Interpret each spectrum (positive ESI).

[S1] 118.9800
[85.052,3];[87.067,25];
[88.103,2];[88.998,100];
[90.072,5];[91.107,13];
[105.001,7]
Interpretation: Reads as inorganic or metal-containing ion. This scan alone may not settle the call. Retention 12.6 min.

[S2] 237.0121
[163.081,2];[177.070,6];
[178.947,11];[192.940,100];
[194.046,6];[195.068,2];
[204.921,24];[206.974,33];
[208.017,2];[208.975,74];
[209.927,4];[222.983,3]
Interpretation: Reads as inorganic or metal-containing ion. This scan alone may not settle the call. Retention 12.6 min.

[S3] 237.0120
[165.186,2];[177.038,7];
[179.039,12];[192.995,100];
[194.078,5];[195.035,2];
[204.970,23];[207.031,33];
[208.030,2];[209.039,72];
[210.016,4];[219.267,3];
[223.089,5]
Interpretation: Reads as inorganic or metal-containing ion. This scan alone may not settle the call. Retention 12.7 min.

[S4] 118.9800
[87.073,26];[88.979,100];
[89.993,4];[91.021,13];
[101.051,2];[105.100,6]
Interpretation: Reads as inorganic or metal-containing ion. Retention 12.7 min.

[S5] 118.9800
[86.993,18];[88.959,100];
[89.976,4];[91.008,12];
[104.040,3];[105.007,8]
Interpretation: Reads as inorganic or metal-containing ion. This scan alone may not settle the call. Retention 12.7 min.

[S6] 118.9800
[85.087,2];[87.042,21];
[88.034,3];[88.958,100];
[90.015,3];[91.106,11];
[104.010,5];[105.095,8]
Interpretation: Reads as inorganic or metal-containing ion. This scan alone may not settle the call. Retention 12.7 min.

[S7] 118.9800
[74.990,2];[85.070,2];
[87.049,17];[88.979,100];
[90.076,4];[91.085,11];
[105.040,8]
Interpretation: Reads as inorganic or metal-containing ion. This scan alone may not settle the call. Retention 12.8 min.

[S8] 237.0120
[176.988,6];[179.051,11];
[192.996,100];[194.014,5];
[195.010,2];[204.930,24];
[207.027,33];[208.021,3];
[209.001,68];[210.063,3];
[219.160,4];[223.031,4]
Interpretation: Reads as inorganic or metal-containing ion. This scan alone may not settle the call. Retention 12.9 min.

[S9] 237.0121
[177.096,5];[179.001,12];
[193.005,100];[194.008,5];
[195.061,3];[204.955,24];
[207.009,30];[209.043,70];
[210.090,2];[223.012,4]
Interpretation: Reads as inorganic or metal-containing ion. This scan alone may not settle the call. Retention 12.9 min.

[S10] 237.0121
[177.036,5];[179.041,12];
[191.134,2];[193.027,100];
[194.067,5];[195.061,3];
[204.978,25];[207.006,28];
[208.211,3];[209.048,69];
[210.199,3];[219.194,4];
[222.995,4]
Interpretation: Reads as inorganic or metal-containing ion. This scan alone may not settle the call. Retention 12.9 min.

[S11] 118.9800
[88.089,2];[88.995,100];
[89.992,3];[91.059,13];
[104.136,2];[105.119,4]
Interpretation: Reads as inorganic or metal-containing ion. This scan alone may not settle the call. Retention 12.9 min.

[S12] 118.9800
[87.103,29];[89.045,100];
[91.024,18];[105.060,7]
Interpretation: Reads as inorganic or metal-containing ion. This scan alone may not settle the call. Retention 12.9 min.

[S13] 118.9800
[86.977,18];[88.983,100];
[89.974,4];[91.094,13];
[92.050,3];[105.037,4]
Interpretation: Reads as inorganic or metal-containing ion. This scan alone may not settle the call. Retention 13.0 min.

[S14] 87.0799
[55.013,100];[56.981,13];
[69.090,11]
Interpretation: Ion formula probably C5H11O+. This scan alone may not settle the call. Much of the strong signal is not assigned to this ion. Retention 13.0 min.

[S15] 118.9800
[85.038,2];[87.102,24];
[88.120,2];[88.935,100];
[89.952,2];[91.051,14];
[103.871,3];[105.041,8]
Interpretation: Reads as inorganic or metal-containing ion. This scan alone may not settle the call. Retention 13.0 min.

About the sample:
Organism or sample type: Homo sapiens
MS platform: LTQ Orbitrap Velos (Thermo Scientific)
Study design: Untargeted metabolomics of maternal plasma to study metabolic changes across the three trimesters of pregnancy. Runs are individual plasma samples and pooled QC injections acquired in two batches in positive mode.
Material: maternal plasma
Dataset: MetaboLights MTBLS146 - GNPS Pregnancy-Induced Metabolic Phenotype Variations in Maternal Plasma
